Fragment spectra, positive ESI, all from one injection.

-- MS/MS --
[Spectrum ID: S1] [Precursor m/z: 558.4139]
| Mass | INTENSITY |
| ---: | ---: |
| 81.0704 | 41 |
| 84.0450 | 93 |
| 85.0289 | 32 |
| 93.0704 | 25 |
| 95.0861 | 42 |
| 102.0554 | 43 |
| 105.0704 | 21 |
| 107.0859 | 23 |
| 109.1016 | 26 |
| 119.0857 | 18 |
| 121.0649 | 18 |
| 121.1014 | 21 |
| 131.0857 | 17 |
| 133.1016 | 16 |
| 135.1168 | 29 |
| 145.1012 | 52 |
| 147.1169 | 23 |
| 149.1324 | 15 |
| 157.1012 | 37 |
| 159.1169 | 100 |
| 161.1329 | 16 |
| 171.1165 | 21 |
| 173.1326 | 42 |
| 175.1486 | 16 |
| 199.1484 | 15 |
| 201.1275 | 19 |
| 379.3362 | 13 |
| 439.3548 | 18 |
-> Likely formula C34H55NO5 ([M+H]+, ion C34H56NO5+). Elutes at 674 s.
Annotated peaks: 81.0704: C6H9+; 84.0450: C4H6NO+; 85.0289: C4H5O2+; 93.0704: C7H9+; 95.0861: C7H11+; 102.0554: C4H8NO2+; 105.0704: C8H9+; 107.0859: C8H11+; 109.1016: C8H13+; 119.0857: C9H11+; 121.0649: C8H9O+; 131.0857: C10H11+; 135.1168: C10H15+; 147.1169: C11H15+; 149.1324: C11H17+; 159.1169: C12H15+; 161.1329: C12H17+; 171.1165: C13H15+; 173.1326: C13H17+; 175.1486: C13H19+; 199.1484: C15H19+; 201.1275: C14H17O+; 379.3362: C28H43+

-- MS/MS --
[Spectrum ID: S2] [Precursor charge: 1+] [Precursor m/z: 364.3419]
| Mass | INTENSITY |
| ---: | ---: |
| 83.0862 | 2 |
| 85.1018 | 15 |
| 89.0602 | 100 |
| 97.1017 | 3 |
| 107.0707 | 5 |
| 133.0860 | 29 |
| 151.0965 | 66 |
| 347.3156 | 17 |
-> [M+NH4]+ of C20H42O4; a weak lead is 2-[2-(2-tetradecoxyethoxy)ethoxy]ethanol, CCCCCCCCCCCCCCOCCOCCOCCO or something close to it. Class: Organooxygen compounds. Elutes at 680 s.
Annotated peaks: 85.1018: C6H13+; 107.0707: C4H11O3+; 151.0965: C6H15O4+; 347.3156: C20H43O4+ (loss of NH3)
Possible structures for C20H42O4 [M+NH4]+ (probability): 61% 2-[2-(2-tetradecoxyethoxy)ethoxy]ethanol, CCCCCCCCCCCCCCOCCOCCOCCO; 39% not listed

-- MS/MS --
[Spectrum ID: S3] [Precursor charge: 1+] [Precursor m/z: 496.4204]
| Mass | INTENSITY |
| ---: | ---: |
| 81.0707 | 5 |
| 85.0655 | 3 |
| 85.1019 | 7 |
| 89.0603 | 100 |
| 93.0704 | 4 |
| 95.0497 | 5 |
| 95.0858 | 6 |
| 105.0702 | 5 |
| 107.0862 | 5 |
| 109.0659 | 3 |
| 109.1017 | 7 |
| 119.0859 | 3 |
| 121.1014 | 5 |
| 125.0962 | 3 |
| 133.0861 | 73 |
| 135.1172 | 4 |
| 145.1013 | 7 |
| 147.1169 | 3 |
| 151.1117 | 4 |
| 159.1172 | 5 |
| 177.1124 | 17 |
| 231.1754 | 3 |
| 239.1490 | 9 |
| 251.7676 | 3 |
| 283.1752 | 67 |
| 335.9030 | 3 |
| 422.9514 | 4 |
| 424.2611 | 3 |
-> Likely formula C26H54O7 ([M+NH4]+, ion C26H58NO7+). Elutes at 675 s.
Annotated peaks: 81.0707: C6H9+; 85.1019: C6H13+; 93.0704: C7H9+; 95.0497: C6H7O+; 95.0858: C7H11+; 105.0702: C8H9+; 107.0862: C8H11+; 109.1017: C8H13+; 159.1172: C12H15+; 239.1490: C10H23O6+; 283.1752: C12H27O7+
Possible structures for C26H54O7 [M+NH4]+ (probability): 30% 3,6,9,12,15,18-Hexaoxadotriacontan-1-ol, CCCCCCCCCCCCCCOCCOCCOCCOCCOCCOCCO; 7% CCCCCCCCCCCCC(C)OCCOCCOCCOCCOCCOCCO (in silico); 63% not listed

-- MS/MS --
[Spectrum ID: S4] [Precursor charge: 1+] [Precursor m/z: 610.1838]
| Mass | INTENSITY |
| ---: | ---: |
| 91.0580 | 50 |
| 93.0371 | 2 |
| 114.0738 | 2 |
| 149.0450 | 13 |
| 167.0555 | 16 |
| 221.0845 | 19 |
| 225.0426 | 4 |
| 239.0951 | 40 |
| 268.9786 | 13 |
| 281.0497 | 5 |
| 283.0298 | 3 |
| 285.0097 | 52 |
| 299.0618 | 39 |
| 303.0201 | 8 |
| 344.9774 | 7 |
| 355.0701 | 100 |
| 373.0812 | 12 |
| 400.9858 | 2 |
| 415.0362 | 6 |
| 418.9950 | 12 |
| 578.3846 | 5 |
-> Likely siloxane background ion. Elutes at 683 s.

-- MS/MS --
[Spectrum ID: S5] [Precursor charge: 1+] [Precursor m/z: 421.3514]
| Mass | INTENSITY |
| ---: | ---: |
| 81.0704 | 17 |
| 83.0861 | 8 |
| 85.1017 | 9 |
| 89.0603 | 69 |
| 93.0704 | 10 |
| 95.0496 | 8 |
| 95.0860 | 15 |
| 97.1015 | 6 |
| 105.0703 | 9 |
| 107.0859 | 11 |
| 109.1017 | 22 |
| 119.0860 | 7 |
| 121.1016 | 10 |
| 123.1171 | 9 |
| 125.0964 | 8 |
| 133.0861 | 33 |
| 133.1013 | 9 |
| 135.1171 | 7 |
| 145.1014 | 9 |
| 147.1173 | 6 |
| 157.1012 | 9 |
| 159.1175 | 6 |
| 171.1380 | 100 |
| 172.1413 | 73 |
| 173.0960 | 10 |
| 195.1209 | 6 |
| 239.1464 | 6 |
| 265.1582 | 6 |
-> Tentative composition C23H49O6+. This scan alone may not settle the call. Elutes at 666 s.
Annotated peaks: 81.0704: C6H9+; 83.0861: C6H11+; 85.1017: C6H13+; 93.0704: C7H9+; 95.0496: C6H7O+; 95.0860: C7H11+; 97.1015: C7H13+; 105.0703: C8H9+; 107.0859: C8H11+; 109.1017: C8H13+; 119.0860: C9H11+; 123.1171: C9H15+; 125.0964: C8H13O+; 135.1171: C10H15+; 147.1173: C11H15+; 159.1175: C12H15+; 171.1380: C10H19O2+
Possible structures for C23H48O6 [M+H]+ (probability): 17% 2-[2-[2-[2-(2-tridecoxyethoxy)ethoxy]ethoxy]ethoxy]ethanol, CCCCCCCCCCCCCOCCOCCOCCOCCOCCO; 83% not listed

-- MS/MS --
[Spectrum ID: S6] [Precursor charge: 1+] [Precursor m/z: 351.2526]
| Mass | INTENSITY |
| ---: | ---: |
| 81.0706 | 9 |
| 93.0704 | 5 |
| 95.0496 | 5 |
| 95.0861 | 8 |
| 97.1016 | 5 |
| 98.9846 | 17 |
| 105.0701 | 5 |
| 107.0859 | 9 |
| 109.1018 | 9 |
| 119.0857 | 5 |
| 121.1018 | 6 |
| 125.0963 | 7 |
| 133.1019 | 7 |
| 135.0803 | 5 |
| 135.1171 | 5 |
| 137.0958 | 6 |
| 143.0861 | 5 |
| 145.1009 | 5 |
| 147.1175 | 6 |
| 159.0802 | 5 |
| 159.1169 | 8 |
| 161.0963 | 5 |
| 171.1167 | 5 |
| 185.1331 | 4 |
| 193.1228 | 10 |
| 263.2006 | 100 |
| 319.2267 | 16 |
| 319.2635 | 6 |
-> Likely formula C21H34O4 ([M+H]+, ion C21H35O4+). Elutes at 672 s.
Annotated peaks: 81.0706: C6H9+; 93.0704: C7H9+; 95.0496: C6H7O+; 95.0861: C7H11+; 97.1016: C7H13+; 105.0701: C8H9+; 107.0859: C8H11+; 109.1018: C8H13+; 119.0857: C9H11+; 125.0963: C8H13O+; 135.0803: C9H11O+; 135.1171: C10H15+; 137.0958: C9H13O+; 143.0861: C11H11+; 147.1175: C11H15+; 159.0802: C11H11O+; 159.1169: C12H15+; 161.0963: C11H13O+; 171.1167: C13H15+; 185.1331: C14H17+; 193.1228: C12H17O2+; 263.2006: C17H27O2+ (loss of C4H8O2)

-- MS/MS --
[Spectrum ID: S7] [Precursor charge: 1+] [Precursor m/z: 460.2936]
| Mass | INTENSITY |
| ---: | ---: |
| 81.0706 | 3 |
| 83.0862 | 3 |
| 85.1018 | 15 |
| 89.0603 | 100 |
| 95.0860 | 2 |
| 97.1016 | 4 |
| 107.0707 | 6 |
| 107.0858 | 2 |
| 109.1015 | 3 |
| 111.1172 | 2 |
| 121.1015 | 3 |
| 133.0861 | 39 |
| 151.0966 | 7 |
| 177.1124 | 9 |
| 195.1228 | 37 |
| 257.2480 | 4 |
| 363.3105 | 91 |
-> Likely CCCCCCCCCCCCOCCOCCOCCOCCOS(=O)(=O)O or a close isomer (C20H42O8S, [M+NH4]+). Class: Organic sulfuric acids and derivatives. Elutes at 682 s.
Annotated peaks: 85.1018: C6H13+; 89.0603: C4H9O2+; 107.0707: C4H11O3+; 151.0966: C6H15O4+; 177.1124: C8H17O4+; 195.1228: C8H19O5+; 257.2480: C16H33O2+; 363.3105: C20H43O5+ (loss of H3NO3S)
Possible structures for C20H42O8S [M+NH4]+ (probability): 75% CCCCCCCCCCCCOCCOCCOCCOCCOS(=O)(=O)O; 25% not listed

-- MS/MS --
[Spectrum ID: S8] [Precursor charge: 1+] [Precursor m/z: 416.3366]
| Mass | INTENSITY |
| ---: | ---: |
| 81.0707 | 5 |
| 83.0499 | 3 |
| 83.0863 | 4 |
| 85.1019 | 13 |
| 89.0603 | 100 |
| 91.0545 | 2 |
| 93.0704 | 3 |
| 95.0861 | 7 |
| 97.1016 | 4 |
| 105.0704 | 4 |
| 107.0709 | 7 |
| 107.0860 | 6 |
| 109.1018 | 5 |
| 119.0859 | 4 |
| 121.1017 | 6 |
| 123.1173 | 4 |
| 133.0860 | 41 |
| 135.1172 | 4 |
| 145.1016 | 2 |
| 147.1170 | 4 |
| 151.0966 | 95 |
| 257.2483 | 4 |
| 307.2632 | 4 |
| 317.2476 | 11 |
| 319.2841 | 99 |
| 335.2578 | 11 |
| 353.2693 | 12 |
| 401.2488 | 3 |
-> Likely formula C23H42O5 ([M+NH4]+, ion C23H46NO5+). Elutes at 672 s.
Annotated peaks: 81.0707: C6H9+; 83.0863: C6H11+; 85.1019: C6H13+; 95.0861: C7H11+; 107.0709: C4H11O3+; 107.0860: C8H11+; 109.1018: C8H13+; 119.0859: C9H11+; 135.1172: C10H15+; 151.0966: C6H15O4+; 307.2632: C20H35O2+; 317.2476: C21H33O2+ (loss of C2H13NO3); 353.2693: C21H37O4+ (loss of C2H9NO)

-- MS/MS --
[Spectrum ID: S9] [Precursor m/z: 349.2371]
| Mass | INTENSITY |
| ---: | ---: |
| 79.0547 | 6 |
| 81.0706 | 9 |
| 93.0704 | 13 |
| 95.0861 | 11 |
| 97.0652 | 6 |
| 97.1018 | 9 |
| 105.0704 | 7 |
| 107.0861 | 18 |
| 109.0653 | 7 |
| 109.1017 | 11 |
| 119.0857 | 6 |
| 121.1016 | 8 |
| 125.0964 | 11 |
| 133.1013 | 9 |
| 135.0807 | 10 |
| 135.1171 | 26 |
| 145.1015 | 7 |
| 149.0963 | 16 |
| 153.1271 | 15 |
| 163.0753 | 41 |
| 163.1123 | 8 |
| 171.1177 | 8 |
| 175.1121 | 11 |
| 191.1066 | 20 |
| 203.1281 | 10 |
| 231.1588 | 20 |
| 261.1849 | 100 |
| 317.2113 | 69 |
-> Likely formula C21H32O4 ([M+H]+, ion C21H33O4+). Elutes at 669 s.
Annotated peaks: 79.0547: C6H7+; 81.0706: C6H9+; 93.0704: C7H9+; 95.0861: C7H11+; 97.0652: C6H9O+; 97.1018: C7H13+; 105.0704: C8H9+; 107.0861: C8H11+; 109.0653: C7H9O+; 109.1017: C8H13+; 119.0857: C9H11+; 125.0964: C8H13O+; 135.0807: C9H11O+; 135.1171: C10H15+; 149.0963: C10H13O+; 153.1271: C10H17O+; 163.0753: C10H11O2+; 163.1123: C11H15O+; 171.1177: C13H15+; 175.1121: C12H15O+; 191.1066: C12H15O2+; 203.1281: C10H19O4+; 261.1849: C17H25O2+ (loss of C4H8O2); 317.2113: C20H29O3+ (loss of CH4O)

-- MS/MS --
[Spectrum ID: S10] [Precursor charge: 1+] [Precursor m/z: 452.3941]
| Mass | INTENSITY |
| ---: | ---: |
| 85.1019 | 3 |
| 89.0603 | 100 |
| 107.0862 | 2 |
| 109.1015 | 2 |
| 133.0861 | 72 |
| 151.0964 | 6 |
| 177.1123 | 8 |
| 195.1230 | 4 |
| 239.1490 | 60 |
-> Likely CCCCCCCCCCCCCCOCCOCCOCCOCCOCCO or a close isomer (C24H50O6, [M+NH4]+). Class: Organooxygen compounds. Elutes at 674 s.
Annotated peaks: 151.0964: C6H15O4+; 195.1230: C8H19O5+; 239.1490: C10H23O6+
Possible structures for C24H50O6 [M+NH4]+ (probability): 75% CCCCCCCCCCCCCCOCCOCCOCCOCCOCCO; 25% not listed

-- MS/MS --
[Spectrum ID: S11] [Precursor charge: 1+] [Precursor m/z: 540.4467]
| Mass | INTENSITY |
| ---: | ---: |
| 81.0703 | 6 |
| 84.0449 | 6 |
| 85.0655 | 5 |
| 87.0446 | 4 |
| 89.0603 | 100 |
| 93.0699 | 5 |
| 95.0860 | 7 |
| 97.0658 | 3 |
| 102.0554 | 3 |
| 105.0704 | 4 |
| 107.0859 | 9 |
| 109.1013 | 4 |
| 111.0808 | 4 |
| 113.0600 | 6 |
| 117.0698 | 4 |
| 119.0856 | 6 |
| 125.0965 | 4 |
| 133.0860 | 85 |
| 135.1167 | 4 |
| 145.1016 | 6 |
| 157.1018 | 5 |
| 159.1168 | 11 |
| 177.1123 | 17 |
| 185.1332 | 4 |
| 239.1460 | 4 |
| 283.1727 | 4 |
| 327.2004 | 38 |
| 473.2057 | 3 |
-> [M+NH4]+ of C28H58O8; a weak lead is CCCCCCCCCCCCCCOCCOCCOCCOCCOCCOCCOCCO or something close to it. Class: Organooxygen compounds. Elutes at 674 s.
Annotated peaks: 81.0703: C6H9+; 85.0655: C5H9O+; 93.0699: C7H9+; 95.0860: C7H11+; 105.0704: C8H9+; 107.0859: C8H11+; 109.1013: C8H13+; 111.0808: C7H11O+; 113.0600: C6H9O2+; 119.0856: C9H11+; 125.0965: C8H13O+; 159.1168: C12H15+
Possible structures for C28H58O8 [M+NH4]+ (probability): 57% CCCCCCCCCCCCCCOCCOCCOCCOCCOCCOCCOCCO; 43% not listed

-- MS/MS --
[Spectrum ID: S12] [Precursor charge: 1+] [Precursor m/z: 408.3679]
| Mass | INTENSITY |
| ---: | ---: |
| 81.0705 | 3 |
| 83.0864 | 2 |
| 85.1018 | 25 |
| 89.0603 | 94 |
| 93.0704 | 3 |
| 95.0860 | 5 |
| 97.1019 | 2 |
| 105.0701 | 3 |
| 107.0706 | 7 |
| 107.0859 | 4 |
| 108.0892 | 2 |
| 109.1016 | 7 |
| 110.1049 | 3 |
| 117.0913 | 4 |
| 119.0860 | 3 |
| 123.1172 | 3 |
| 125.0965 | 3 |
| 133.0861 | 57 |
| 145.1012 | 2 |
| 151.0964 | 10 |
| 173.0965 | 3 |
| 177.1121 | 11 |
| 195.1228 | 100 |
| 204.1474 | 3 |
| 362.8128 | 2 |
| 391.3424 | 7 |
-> [M+NH4]+ of C22H46O5; a weak lead is 2-[2-[2-(2-tetradecoxyethoxy)ethoxy]ethoxy]ethanol, CCCCCCCCCCCCCCOCCOCCOCCOCCO or something close to it. Class: Organooxygen compounds. Elutes at 676 s.
Annotated peaks: 85.1018: C6H13+; 95.0860: C7H11+; 107.0706: C4H11O3+; 107.0859: C8H11+; 109.1016: C8H13+; 151.0964: C6H15O4+; 195.1228: C8H19O5+; 391.3424: C22H47O5+ (loss of NH3)
Possible structures for C22H46O5 [M+NH4]+ (probability): 67% 2-[2-[2-(2-tetradecoxyethoxy)ethoxy]ethoxy]ethanol, CCCCCCCCCCCCCCOCCOCCOCCOCCO; 33% not listed

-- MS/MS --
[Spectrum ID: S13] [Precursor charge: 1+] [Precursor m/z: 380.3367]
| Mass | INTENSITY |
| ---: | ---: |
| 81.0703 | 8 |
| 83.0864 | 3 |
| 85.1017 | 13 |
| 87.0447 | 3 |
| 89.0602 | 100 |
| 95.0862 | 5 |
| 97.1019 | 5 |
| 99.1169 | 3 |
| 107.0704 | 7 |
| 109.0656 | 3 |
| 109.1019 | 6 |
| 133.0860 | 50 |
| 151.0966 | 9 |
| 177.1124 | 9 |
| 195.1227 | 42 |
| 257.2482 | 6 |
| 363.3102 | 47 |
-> Likely 3,6,9,12-Tetraoxatetracosan-1-ol, CCCCCCCCCCCCOCCOCCOCCOCCO or a close isomer (C20H42O5, [M+NH4]+). Class: Organooxygen compounds. Elutes at 681 s.
Annotated peaks: 81.0703: C6H9+; 85.1017: C6H13+; 95.0862: C7H11+; 97.1019: C7H13+; 107.0704: C4H11O3+; 109.1019: C8H13+; 151.0966: C6H15O4+; 195.1227: C8H19O5+
Possible structures for C20H42O5 [M+NH4]+ (probability): 82% 3,6,9,12-Tetraoxatetracosan-1-ol, CCCCCCCCCCCCOCCOCCOCCOCCO; 6% 2-[2-[2-[2-(3-methylundecoxy)ethoxy]ethoxy]ethoxy]ethanol, CCCCCCCCC(C)CCOCCOCCOCCOCCO; 12% not listed

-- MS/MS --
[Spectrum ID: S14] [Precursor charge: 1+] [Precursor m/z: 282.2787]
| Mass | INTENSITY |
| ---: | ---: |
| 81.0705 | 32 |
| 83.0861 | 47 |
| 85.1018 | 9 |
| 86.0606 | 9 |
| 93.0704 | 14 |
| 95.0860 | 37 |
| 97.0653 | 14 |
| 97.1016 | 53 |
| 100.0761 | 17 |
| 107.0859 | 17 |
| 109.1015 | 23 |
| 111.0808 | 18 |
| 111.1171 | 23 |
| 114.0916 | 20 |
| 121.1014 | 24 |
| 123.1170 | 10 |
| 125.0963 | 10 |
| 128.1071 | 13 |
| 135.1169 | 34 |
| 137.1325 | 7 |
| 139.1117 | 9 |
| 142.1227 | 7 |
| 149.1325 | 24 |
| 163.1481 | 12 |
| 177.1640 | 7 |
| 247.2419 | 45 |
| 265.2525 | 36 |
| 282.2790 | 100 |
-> A weak lead: FA 18:1 amide, C18H35NO, [M+H]+. Elutes at 672 s.
Annotated peaks: 81.0705: C6H9+; 83.0861: C6H11+; 85.1018: C6H13+; 86.0606: C4H8NO+; 93.0704: C7H9+; 95.0860: C7H11+; 97.0653: C6H9O+; 97.1016: C7H13+; 100.0761: C5H10NO+; 107.0859: C8H11+; 109.1015: C8H13+; 111.0808: C7H11O+; 111.1171: C8H15+; 114.0916: C6H12NO+; 123.1170: C9H15+; 125.0963: C8H13O+; 128.1071: C7H14NO+; 135.1169: C10H15+; 137.1325: C10H17+; 139.1117: C9H15O+; 142.1227: C8H16NO+; 149.1325: C11H17+; 247.2419: C18H31+ (loss of H2O + NH3); 282.2790: C18H36NO+ (precursor)

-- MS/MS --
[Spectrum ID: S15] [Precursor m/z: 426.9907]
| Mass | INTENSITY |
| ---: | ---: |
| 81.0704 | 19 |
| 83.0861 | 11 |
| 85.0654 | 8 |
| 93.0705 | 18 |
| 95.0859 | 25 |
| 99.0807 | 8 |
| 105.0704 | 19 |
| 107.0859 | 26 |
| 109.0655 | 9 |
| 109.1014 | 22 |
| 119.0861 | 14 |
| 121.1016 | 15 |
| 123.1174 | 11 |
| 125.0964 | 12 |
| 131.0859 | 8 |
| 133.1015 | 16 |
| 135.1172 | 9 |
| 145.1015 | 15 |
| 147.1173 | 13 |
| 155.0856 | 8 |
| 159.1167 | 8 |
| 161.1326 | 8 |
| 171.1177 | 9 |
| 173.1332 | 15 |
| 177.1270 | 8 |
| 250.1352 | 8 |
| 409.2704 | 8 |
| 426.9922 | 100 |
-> By mass alone: 173.1332 C13H17+, 171.1177 C13H15+, 161.1326 C12H17+, 155.0856 C12H11+, 147.1173 C11H15+, 135.1172 C10H15+, 131.0859 C10H11+, 125.0964 C8H13O+, 123.1174 C9H15+, 119.0861 C9H11+, 109.1014 C8H13+, 109.0655 C7H9O+, 107.0859 C8H11+, 105.0704 C8H9+, 99.0807 C6H11O+, 95.0859 C7H11+, 93.0705 C7H9+, 85.0654 C5H9O+, 83.0861 C6H11+, 81.0704 C6H9+. Elutes at 665 s.

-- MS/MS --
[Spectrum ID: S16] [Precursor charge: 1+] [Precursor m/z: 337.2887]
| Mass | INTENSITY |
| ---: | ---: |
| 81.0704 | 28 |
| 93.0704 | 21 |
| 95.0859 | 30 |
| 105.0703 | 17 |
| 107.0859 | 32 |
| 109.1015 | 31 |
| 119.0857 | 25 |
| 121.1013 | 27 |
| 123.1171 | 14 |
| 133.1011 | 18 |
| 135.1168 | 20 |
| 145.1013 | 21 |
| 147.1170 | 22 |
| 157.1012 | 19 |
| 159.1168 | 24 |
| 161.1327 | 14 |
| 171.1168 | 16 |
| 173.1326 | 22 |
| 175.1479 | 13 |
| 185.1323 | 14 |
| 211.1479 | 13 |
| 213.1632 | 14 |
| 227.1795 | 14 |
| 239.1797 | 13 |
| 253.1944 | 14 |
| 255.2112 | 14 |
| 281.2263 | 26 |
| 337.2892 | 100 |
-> Tentative composition C25H37+. Elutes at 675 s.
Annotated peaks: 81.0704: C6H9+; 93.0704: C7H9+; 95.0859: C7H11+; 105.0703: C8H9+; 107.0859: C8H11+; 109.1015: C8H13+; 119.0857: C9H11+; 123.1171: C9H15+; 135.1168: C10H15+; 147.1170: C11H15+; 159.1168: C12H15+; 161.1327: C12H17+; 171.1168: C13H15+; 173.1326: C13H17+; 175.1479: C13H19+; 185.1323: C14H17+; 211.1479: C16H19+; 227.1795: C17H23+; 239.1797: C18H23+ (loss of C7H14); 255.2112: C19H27+ (loss of C6H10); 281.2263: C21H29+ (loss of C4H8); 337.2892: C25H37+ (precursor)

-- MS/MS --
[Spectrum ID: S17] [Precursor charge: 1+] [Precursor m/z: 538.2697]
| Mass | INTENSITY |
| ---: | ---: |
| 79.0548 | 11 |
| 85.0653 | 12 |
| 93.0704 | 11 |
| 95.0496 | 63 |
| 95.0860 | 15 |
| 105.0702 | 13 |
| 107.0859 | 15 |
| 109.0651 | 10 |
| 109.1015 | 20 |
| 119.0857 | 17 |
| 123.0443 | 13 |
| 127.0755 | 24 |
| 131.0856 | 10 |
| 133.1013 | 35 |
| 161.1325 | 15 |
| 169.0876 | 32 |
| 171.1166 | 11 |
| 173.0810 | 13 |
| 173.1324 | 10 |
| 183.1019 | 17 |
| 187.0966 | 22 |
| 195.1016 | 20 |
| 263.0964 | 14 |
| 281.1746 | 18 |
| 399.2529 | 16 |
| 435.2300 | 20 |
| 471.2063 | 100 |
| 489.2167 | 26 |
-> By mass alone: 161.1325 C12H17+, 131.0856 C10H11+, 127.0755 C7H11O2+, 123.0443 C7H7O2+, 119.0857 C9H11+, 109.1015 C8H13+, 109.0651 C7H9O+, 107.0859 C8H11+, 105.0702 C8H9+, 95.0860 C7H11+, 95.0496 C6H7O+, 93.0704 C7H9+, 85.0653 C5H9O+, 79.0548 C6H7+. Elutes at 663 s.

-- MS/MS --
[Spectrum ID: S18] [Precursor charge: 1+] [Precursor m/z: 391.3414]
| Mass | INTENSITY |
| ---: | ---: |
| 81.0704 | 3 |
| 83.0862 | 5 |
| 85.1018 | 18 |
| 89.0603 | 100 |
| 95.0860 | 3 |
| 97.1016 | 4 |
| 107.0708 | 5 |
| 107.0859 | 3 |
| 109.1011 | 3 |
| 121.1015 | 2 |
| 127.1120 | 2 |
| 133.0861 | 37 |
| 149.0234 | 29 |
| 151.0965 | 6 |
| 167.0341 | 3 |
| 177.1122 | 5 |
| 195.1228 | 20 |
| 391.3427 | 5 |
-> [M+H]+ of C22H46O5; a weak lead is 2-[2-[2-(2-tetradecoxyethoxy)ethoxy]ethoxy]ethanol, CCCCCCCCCCCCCCOCCOCCOCCOCCO or something close to it. Class: Organooxygen compounds. Elutes at 679 s.
Annotated peaks: 83.0862: C6H11+; 85.1018: C6H13+; 107.0708: C4H11O3+; 151.0965: C6H15O4+; 195.1228: C8H19O5+; 391.3427: C22H47O5+ (precursor)
Possible structures for C22H46O5 [M+H]+ (probability): 70% 2-[2-[2-(2-tetradecoxyethoxy)ethoxy]ethoxy]ethanol, CCCCCCCCCCCCCCOCCOCCOCCOCCO; 30% not listed

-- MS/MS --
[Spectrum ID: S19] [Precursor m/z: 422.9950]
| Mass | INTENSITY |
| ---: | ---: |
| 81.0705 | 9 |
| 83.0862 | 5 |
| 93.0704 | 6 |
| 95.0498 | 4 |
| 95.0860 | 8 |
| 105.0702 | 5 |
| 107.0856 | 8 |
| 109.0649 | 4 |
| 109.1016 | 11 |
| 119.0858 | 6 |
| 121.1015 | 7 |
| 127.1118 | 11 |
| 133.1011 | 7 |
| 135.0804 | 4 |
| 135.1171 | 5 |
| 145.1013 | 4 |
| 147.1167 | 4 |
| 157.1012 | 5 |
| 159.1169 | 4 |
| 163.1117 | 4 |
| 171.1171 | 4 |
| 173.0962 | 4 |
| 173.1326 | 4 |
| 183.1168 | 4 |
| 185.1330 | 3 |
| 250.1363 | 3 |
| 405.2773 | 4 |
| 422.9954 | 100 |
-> By mass alone: 173.1326 C13H17+, 171.1171 C13H15+, 159.1169 C12H15+, 147.1167 C11H15+, 135.1171 C10H15+, 127.1118 C8H15O+, 119.0858 C9H11+, 109.1016 C8H13+, 109.0649 C7H9O+, 107.0856 C8H11+, 105.0702 C8H9+, 95.0860 C7H11+, 95.0498 C6H7O+, 93.0704 C7H9+, 83.0862 C6H11+, 81.0705 C6H9+. Ranked ion formulas (unconfirmed): C14H17BrClN2O6+ (score 0.35, explains 100%). Elutes at 664 s.

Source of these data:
Source given for the study: environmental samples
Mass spectrometer: Q Exactive
Preparation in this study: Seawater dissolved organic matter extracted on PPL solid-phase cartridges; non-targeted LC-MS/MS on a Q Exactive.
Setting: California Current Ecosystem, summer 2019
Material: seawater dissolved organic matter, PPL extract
Extract: PPL solid-phase extraction
Study: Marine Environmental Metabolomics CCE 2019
